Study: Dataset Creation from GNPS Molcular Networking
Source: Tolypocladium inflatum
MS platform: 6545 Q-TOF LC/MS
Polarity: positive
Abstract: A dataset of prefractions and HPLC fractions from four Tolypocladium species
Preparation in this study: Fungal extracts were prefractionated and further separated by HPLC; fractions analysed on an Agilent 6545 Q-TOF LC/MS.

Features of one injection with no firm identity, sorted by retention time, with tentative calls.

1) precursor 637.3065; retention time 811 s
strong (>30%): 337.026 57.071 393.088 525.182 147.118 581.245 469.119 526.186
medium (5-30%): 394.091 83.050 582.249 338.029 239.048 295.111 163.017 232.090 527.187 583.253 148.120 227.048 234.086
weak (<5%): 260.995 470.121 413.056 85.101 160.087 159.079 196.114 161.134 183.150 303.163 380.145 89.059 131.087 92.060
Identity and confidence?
Ion C33H51O8P2+, likely [M+H]+ of C33H50O8P2; structure open.

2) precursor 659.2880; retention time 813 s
strong (>30%): 659.286 [precursor]
weak (<5%): 117.091 [C6H13O2+] 55.054 [C4H7+] 533.491 532.291 87.043 [C4H7O2+]
Which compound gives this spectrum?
Tentative composition C33H50NaO8P2+. This ion alone may not settle the call. (p = 0.73)

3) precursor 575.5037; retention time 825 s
strong (>30%): 575.504 [precursor]
medium (5-30%): 95.086 [C7H11+] 109.101 [C8H13+] 123.117 [C9H15+] 57.070 [C4H9+] 81.071 [C6H9+] 71.086 [C5H11+] 263.236 [C18H31O+] 83.086 [C6H11+] 97.101 [C7H13+] 67.055 [C5H7+] 69.070 [C5H9+] 85.102 [C6H13+] 239.235 149.132 [C11H17+]
weak (<5%): 265.251 135.117 [C10H15+] 93.072 137.132 [C10H17+] 68.058 121.100 [C9H13+] 119.085 [C9H11+] 107.084 58.074 124.121 82.073 537.444 240.240 245.226 [C18H29+] 151.149 127.149 [C9H19+] 161.133 [C12H17+] 163.149 [C12H19+] 55.054 [C4H7+] 165.162 145.027
What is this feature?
Ion C37H67O4+, likely [M+H-H2O]+ of C37H68O5; structure open. (p = 0.90)

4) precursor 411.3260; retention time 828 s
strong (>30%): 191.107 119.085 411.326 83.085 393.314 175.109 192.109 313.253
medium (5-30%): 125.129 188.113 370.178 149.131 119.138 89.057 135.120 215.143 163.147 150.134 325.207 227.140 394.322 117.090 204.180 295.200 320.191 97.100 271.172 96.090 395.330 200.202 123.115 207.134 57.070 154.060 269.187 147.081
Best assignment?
The ion is C28H43O2+.

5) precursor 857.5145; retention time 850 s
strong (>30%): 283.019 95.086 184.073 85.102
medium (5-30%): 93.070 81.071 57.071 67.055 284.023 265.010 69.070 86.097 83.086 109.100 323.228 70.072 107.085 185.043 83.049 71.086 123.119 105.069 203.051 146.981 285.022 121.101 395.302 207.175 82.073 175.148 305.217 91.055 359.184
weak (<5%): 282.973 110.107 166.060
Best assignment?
Low-mass fragments fit 121.101 C9H13+, 95.086 C7H11+, 93.070 C7H9+, 91.055 C7H7+, 86.097 C5H12N+, 85.102 C6H13+, 83.049 C5H7O+, 71.086 C5H11+, 69.070 C5H9+.

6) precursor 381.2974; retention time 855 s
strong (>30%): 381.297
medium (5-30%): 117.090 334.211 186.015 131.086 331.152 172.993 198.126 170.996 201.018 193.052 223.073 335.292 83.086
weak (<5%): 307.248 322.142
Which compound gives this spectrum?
Tentative composition C21H42NaO4+. This scan alone may not settle the call.

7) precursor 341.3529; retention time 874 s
strong (>30%): 341.354 [precursor] 130.159 [C8H20N+] 186.221 [C12H28N+]
medium (5-30%): 57.070 [C4H9+] 71.086 [C5H11+] 85.101 [C6H13+] 131.162
weak (<5%): 187.226 72.089 58.073
Annotation?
[M+H]+ of C21H44N2O; a weak lead is 1-dodecyl-3-octylurea, CCCCCCCCCCCCNC(=O)NCCCCCCCC or something close to it. (p = 0.55).
Ranked candidates for C21H44N2O [M+H]+: 1-dodecyl-3-octylurea, CCCCCCCCCCCCNC(=O)NCCCCCCCC, p=0.55; not listed, p=0.45

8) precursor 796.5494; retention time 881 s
strong (>30%): 184.073 [C5H15NO4P+] 796.548 [precursor]
medium (5-30%): 780.554
weak (<5%): 781.557 104.108 782.559 162.955 267.223 295.213 125.001
Which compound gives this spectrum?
Ion C44H79NO9P+, likely [M+H]+ of C44H78NO9P; structure open. Class: Glycerophospholipids. (p = 0.84)

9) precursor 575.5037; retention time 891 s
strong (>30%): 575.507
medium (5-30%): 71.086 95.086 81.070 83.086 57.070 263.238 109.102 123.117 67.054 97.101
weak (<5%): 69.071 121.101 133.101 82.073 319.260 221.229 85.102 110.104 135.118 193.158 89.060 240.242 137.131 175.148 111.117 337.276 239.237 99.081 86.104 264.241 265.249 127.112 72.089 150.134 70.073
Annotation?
Low-mass fragments fit 133.101 C10H13+, 127.112 C8H15O+, 123.117 C9H15+, 121.101 C9H13+, 111.117 C8H15+, 97.101 C7H13+, 95.086 C7H11+, 89.060 C4H9O2+, 83.086 C6H11+, 81.070 C6H9+, 67.054 C5H7+, 57.070 C4H9+.

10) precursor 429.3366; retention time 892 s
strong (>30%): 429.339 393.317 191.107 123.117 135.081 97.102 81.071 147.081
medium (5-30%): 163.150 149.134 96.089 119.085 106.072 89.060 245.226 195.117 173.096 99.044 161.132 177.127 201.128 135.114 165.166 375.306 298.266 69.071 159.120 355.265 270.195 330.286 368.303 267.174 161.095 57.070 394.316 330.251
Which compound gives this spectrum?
The ion is C28H45O3+.

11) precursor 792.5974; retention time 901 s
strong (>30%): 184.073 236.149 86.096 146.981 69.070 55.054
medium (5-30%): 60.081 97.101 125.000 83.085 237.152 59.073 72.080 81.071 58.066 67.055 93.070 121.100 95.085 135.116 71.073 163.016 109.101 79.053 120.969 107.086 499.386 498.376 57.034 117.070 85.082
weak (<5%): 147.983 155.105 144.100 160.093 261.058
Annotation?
Low-mass fragments fit 117.070 C9H9+, 107.086 C8H11+, 95.085 C7H11+, 93.070 C7H9+, 86.096 C5H12N+, 69.070 C5H9+, 67.055 C5H7+, 60.081 C3H10N+, 55.054 C4H7+.

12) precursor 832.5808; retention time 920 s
strong (>30%): 146.981 [C2H5NaO4P+] 184.074 649.515 86.097 [C5H12N+]
medium (5-30%): 627.540 575.500 [C35H68NaO4+] 149.136 105.109 71.086 [C5H11+] 178.087 [C10H12NO2+] 71.073 175.147 59.073 652.518 81.069 [C6H9+] 60.081 [C3H10N+] 112.111 [C7H14N+] 57.069 [C4H9+] 237.068 121.101 [C9H13+] 109.099 87.101 650.517 628.530 [C40H70NO4+] 651.529 775.444 175.124 204.176 144.104 651.453 147.987
weak (<5%): 576.530 339.180 358.208 95.087 746.501
What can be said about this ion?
A weak lead: PC 38:4, C46H84NO8P, [M+Na]+. This ion alone may not settle the call. (p = 0.50)

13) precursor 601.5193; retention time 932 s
strong (>30%): 601.519 [precursor]
medium (5-30%): 265.253 [C18H33O+] 81.070 [C6H9+] 83.086 [C6H11+] 69.070 [C5H9+] 111.117 [C8H15+] 95.086 [C7H11+] 135.117 [C10H15+] 97.102 [C7H13+] 67.055 [C5H7+] 123.117 [C9H15+] 121.101 [C9H13+] 247.241 207.102 [C12H15O3+] 71.086 [C5H11+] 89.060 109.101 [C8H13+] 111.080 [C7H11O+] 110.104 138.135 57.071
weak (<5%): 133.086 263.235 264.241 136.119 338.137 80.055 263.164 [C16H23O3+] 529.497 [C36H65O2+ loss of C3H4O2] 165.162 109.066 542.028 73.066 127.112 [C8H15O+] 163.146 112.118
What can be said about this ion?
Tentative composition C39H69O4+. (p = 0.76)

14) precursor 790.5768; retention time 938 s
strong (>30%): 146.982 184.073 [C5H15NO4P+] 615.423 86.096 [C5H12N+] 611.500 [C33H72O7P+] 589.517
medium (5-30%): 703.507 [C42H72O6P+ loss of C4H9NO] 702.491 616.422 704.511 113.058 69.070 [C5H9+] 735.488 599.428 354.148 107.086 [C8H11+] 85.101 [C6H13+] 72.085 611.461 [C39H64O3P+] 585.408 [C36H58O4P+] 89.060 369.302 222.088 [C8H17NO4P+] 111.079 135.115 185.075 81.070 [C6H9+] 604.526 685.491 236.148 368.168 120.966 575.498
weak (<5%): 589.401 [C35H58O5P+] 87.044 [C4H7O2+] 366.212
What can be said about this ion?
Tentative composition C46H81NO7P+. This scan alone may not settle the call. (p = 0.72)

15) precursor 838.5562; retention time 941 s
strong (>30%): 146.981 [C2H5NaO4P+] 86.097 [C5H12N+] 655.491 651.368 245.020 567.403 527.378 304.093 [C10H20NNaO6P+] 585.345 637.480 652.374
medium (5-30%): 329.112 [C13H23NaO6P+] 467.260 656.499 [C35H72NNaO6P+] 529.274 526.266 472.207 [C20H36NNaO8P+] 57.035 317.037 85.084 184.073 539.273 [C26H45NaO8P+] 711.442 331.091 [C12H21NaO7P+] 529.229 526.328 556.403 [C33H58NaO3P+•] 483.253 780.487 658.511 528.479 [C35H62NO2+] 668.388 [C33H60NNaO9P+] 241.146 [C16H19NO+•] 542.285 [C25H46NNaO8P+] 542.192 710.438 [C36H66NNaO9P+]
Annotation?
Tentative composition C44H82NNaO10P+. This ion alone may not settle the call. (p = 0.56)

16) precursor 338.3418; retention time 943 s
strong (>30%): 57.070 [C4H9+] 97.101 [C7H13+] 83.086 [C6H11+] 69.070 [C5H9+] 95.085 [C7H11+] 71.086 [C5H11+] 85.101 [C6H13+] 111.116 [C8H15+]
medium (5-30%): 114.091 [C6H12NO+] 109.100 100.075 [C5H10NO+] 55.054 [C4H7+] 81.069 [C6H9+] 149.132 [C11H17+] 121.100 [C9H13+] 93.069 [C7H9+] 67.054 [C5H7+] 128.106 [C7H14NO+] 321.315 [C22H41O+ loss of NH3] 338.341 [precursor] 122.104 156.141 97.066 [C6H9O+] 71.048 303.304 [C22H39+ loss of H2O + NH3] 127.110 139.112 [C9H15O+] 125.096 [C8H13O+] 150.135 98.103 72.088 111.079 135.116 [C10H15+] 304.305 84.087 85.064 [C5H9O+]
Annotation?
A weak lead: FA 22:1 amide, C22H43NO, [M+H]+. (p = 0.56)
